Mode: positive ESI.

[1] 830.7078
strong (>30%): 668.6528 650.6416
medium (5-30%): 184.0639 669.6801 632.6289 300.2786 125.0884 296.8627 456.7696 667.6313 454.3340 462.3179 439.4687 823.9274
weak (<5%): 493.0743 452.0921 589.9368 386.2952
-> Ion C48H96NO9+, likely [M+H]+ of C48H95NO9; structure open. Estimated probability 0.74. Observed at 7.5 min.
Peak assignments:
- 668.6528 = C42H86NO4+ (loss of C6H10O5)
- 650.6416 = C42H84NO3+ (loss of C6H12O6)

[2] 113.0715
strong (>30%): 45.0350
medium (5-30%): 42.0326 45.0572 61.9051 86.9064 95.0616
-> Tentative composition C5H9N2O+. A better scan would help confirm this. Much of the strong signal is not assigned to this ion. Observed at 7.6 min.

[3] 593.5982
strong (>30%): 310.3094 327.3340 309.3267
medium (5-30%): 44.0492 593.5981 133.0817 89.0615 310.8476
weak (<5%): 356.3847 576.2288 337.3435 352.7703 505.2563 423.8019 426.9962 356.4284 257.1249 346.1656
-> [M+H]+ of C38H76N2O2; probably CCCCCCCCCCCCCCCCCC(=O)NCCNC(=O)CCCCCCCCCCCCCCCCC or a near isomer. Likely class: Fatty Acyls. A better scan would help confirm this. Estimated probability 0.71. Observed at 7.7 min.
Ranked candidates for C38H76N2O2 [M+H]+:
- CCCCCCCCCCCCCCCCCC(=O)NCCNC(=O)CCCCCCCCCCCCCCCCC 71%
- not listed 29%
Peak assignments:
- 593.5981 = C38H77N2O2+ (precursor)
- 310.3094 = C20H40NO+
- 44.0492 = C2H6N+

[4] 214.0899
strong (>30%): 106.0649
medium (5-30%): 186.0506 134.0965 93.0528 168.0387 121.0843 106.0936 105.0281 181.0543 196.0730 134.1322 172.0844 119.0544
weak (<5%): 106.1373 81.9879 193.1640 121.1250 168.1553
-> Tentative composition C10H16NO2S+. A better scan would help confirm this. Estimated probability 0.73. Observed at 7.7 min.
Peak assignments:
- 134.0965 = C9H12N+ (loss of CH4O2S)
- 106.0649 = C7H8N+ (loss of C3H8O2S)

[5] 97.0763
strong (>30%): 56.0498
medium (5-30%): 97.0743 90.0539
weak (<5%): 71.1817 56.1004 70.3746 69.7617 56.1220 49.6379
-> Composition C5H9N2+; not identified further. A better scan would help confirm this. Estimated probability 0.96. Observed at 7.7 min.
Peak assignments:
- 56.0498 = C3H6N+ (loss of C2H3N)

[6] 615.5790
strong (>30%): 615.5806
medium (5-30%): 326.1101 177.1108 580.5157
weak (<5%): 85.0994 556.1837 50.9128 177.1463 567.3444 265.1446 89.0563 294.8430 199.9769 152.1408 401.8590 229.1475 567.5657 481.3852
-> Composition C38H76N2NaO2+; not identified further. Another ion of the same compound would help confirm this. Observed at 7.8 min.

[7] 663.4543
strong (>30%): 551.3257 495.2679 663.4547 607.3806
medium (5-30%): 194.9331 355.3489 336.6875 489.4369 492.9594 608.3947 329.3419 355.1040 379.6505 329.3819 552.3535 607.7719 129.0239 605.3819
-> [M+H]+ of C42H63O4P; a weak lead is Tris(2,4-di-tert-butylphenyl)phosphate, CC(C)(C)c1ccc(OP(=O)(Oc2ccc(C(C)(C)C)cc2C(C)(C)C)Oc2ccc(C(C)(C)C)cc2C(C)(C)C)c(C(C)(C)C)c1 or something close to it. Observed at 7.8 min.

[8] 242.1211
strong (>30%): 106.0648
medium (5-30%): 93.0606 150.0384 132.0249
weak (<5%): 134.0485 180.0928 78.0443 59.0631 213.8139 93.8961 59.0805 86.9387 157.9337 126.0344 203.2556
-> Ion C12H20NO2S+, likely [M+H]+ of C12H19NO2S; structure open. A better scan would help confirm this. Estimated probability 0.90. Observed at 7.9 min.
Peak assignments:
- 106.0648 = C7H8N+ (loss of C5H12O2S)

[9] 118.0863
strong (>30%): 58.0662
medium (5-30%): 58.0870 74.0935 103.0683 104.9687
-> Composition C5H12NO2+; not identified further. Observed at 7.9 min.

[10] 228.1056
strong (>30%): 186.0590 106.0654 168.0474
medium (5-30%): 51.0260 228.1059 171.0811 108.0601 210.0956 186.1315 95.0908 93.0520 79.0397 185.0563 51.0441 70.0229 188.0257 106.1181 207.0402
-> Tentative composition C11H18NO2S+. A better scan would help confirm this. Observed at 8.0 min.

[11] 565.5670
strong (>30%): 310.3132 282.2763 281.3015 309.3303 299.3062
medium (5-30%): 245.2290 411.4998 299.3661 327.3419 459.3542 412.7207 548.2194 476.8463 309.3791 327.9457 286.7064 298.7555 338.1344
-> Tentative composition C36H73N2O2+. Observed at 8.0 min.

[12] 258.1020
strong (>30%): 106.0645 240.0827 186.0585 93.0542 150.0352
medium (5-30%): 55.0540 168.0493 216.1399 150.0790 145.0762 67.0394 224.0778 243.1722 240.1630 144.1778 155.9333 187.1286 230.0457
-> Low-mass fragments fit 106.0645 C7H8N+, 93.0542 C3H9O3+, 55.0540 C4H7+. Observed at 8.2 min.

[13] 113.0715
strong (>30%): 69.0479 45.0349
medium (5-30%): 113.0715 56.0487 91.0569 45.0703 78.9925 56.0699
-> Composition C5H9N2O+; not identified further. A better scan would help confirm this. Observed at 8.3 min.

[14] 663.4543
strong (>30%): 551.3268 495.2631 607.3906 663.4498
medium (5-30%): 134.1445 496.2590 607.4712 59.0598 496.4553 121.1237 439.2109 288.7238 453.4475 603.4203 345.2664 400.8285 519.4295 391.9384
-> [M+H]+ of C42H63O4P; a weak lead is Tris(2,4-di-tert-butylphenyl)phosphate, CC(C)(C)c1ccc(OP(=O)(Oc2ccc(C(C)(C)C)cc2C(C)(C)C)Oc2ccc(C(C)(C)C)cc2C(C)(C)C)c(C(C)(C)C)c1 or something close to it. Likely class: Organic phosphoric acids and derivatives. Estimated probability 0.58. Observed at 8.3 min.
Ranked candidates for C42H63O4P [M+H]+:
- Tris(2,4-di-tert-butylphenyl)phosphate, CC(C)(C)c1ccc(OP(=O)(Oc2ccc(C(C)(C)C)cc2C(C)(C)C)Oc2ccc(C(C)(C)C)cc2C(C)(C)C)c(C(C)(C)C)c1 20%
- not listed 80%
Peak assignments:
- 663.4498 = C42H64O4P+ (precursor)
- 551.3268 = C34H48O4P+ (loss of C8H16)
- 495.2631 = C30H40O4P+ (loss of C12H24)

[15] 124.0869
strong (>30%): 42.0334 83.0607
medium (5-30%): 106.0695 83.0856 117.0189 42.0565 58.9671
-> Tentative composition C6H10N3+. Estimated probability 0.62. Observed at 8.4 min.
Peak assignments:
- 83.0607 = C4H7N2+ (loss of C2H3N)
- 42.0334 = C2H4N+ (loss of C4H6N2)

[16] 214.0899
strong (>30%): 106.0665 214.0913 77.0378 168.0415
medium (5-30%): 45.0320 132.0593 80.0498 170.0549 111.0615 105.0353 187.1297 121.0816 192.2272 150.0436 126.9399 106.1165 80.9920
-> Low-mass fragments fit 77.0378 C6H5+. Observed at 8.4 min.

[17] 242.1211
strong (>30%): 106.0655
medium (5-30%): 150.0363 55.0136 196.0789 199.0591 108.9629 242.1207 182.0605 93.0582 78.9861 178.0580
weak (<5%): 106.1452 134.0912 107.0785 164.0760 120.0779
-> Ion C12H20NO2S+, likely [M+H]+ of C12H19NO2S; structure open. Likely class: Benzene and substituted derivatives. Estimated probability 0.70. Observed at 8.4 min.
Peak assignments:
- 242.1207 = C12H20NO2S+ (precursor)
- 196.0789 = C10H14NOS+ (loss of C2H6O)
- 106.0655 = C7H8N+ (loss of C5H12O2S)

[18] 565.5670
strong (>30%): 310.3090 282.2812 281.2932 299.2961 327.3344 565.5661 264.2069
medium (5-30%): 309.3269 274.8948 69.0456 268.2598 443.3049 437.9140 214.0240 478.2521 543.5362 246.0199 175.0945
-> Tentative composition C36H73N2O2+. Observed at 8.4 min.

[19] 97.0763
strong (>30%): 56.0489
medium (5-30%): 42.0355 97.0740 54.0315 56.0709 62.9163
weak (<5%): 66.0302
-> Composition C5H9N2+; not identified further. A better scan would help confirm this. Estimated probability 0.98. Observed at 8.5 min.
Peak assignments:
- 56.0489 = C3H6N+ (loss of C2H3N)

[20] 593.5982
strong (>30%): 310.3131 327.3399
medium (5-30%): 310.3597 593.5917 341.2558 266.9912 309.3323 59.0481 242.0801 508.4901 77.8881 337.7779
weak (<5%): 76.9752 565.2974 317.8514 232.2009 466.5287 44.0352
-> Ion C38H77N2O2+, likely [M+H]+ of C38H76N2O2; structure open. Observed at 8.6 min.

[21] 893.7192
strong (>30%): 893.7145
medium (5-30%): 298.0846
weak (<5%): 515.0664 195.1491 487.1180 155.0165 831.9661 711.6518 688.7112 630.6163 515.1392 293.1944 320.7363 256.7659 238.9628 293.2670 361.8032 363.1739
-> Tentative composition C55H98NaO7+. Another ion of the same compound would help confirm this. Observed at 8.6 min.

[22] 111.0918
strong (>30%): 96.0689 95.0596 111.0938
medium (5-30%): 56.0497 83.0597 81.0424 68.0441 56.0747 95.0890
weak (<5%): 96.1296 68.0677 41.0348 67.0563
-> Composition C6H11N2+; not identified further. Observed at 8.6 min.

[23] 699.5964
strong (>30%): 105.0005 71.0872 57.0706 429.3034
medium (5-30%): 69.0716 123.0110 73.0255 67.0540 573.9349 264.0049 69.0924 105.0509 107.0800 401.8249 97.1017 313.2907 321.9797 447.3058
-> Tentative composition C42H83O5S+. A better scan would help confirm this. Observed at 8.7 min.

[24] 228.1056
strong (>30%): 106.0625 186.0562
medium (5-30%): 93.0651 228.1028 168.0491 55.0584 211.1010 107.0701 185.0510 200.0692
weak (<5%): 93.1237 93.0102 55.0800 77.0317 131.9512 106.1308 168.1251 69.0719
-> Composition C11H18NO2S+; not identified further. A better scan would help confirm this. Much of the strong signal is not assigned to this ion. Observed at 8.9 min.

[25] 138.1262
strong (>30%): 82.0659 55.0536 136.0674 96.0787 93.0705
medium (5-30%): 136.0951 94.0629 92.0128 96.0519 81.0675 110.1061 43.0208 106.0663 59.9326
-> Mass differences fit C3H6 to 96.0787. Low-mass fragments fit 55.0536 C4H7+. Observed at 8.9 min.

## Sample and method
Source: Mus musculus
Sample: method: Q-TOF positive mode, MS/MS, CSH column
Dataset: Metabolomics Workbench ST000321 - GNPS - Effects of LGG on current drinkers gut metabolism
Keywords: Metabolomics Workbench, ST000321, Metabolomics
MassIVE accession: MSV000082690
